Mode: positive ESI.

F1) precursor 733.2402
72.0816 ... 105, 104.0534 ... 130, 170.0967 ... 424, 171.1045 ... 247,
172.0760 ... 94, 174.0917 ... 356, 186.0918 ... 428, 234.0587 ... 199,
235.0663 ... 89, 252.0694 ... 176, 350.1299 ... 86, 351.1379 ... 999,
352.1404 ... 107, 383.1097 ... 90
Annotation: Low-mass fragments fit 72.0816 C4H10N+. Eluted at 17.9 min.

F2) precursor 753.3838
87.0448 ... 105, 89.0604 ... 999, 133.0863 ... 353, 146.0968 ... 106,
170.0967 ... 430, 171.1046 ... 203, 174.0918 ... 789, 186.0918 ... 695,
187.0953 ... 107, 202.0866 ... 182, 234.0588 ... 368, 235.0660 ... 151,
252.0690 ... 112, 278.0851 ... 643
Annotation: Low-mass fragments fit 146.0968 C10H12N+, 89.0604 C4H9O2+, 87.0448 C4H7O2+. Eluted at 17.9 min.

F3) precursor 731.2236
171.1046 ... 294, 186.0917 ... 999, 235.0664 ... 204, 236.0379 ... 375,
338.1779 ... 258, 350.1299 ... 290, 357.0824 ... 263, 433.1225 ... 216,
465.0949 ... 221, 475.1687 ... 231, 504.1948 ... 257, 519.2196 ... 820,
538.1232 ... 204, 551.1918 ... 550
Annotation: No confident match or formula. Eluted at 18.0 min.

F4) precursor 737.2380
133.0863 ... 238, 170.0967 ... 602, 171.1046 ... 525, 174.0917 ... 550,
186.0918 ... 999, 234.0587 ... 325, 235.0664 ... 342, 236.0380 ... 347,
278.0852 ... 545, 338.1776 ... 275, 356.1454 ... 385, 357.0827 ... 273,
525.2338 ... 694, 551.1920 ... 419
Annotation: Ranked ion formulas (unconfirmed): C37H41N2O12S+, score 0.18. Eluted at 18.0 min.

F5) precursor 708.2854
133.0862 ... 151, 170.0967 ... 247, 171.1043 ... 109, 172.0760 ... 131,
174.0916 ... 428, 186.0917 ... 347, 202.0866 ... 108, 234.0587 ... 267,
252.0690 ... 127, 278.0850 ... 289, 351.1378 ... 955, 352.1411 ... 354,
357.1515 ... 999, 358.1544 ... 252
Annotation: Best ion formula, uncertain: C32H42N11O4S2+. Another ion of the same compound would help confirm this. Eluted at 18.0 min.
Fragment ions: 234.0587 C12H12NO2S+; 202.0866 C12H12NO2+; 186.0917 C12H12NO+; 172.0760 C11H10NO+

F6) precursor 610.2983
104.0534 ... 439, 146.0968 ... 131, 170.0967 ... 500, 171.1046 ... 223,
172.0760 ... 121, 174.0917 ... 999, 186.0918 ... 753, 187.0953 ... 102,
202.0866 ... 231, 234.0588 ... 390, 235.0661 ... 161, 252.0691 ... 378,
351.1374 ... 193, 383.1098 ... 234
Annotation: Low-mass fragments fit 146.0968 C10H12N+. Eluted at 18.0 min.

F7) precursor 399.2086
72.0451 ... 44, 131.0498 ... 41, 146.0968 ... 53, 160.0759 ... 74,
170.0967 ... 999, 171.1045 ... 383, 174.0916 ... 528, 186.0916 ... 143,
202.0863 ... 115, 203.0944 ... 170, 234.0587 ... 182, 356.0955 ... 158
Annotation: Low-mass fragments fit 146.0968 C10H12N+. Eluted at 18.0 min.

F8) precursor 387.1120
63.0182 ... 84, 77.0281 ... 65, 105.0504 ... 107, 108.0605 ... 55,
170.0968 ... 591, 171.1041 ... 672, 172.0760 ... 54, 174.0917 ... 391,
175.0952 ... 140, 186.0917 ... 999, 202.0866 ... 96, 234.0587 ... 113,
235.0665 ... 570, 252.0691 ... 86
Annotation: Not annotated. Eluted at 18.0 min.

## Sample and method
Source given for the study: environmental samples
This injection: material: fracking fluid; method: amino acid targeted analysis
Project: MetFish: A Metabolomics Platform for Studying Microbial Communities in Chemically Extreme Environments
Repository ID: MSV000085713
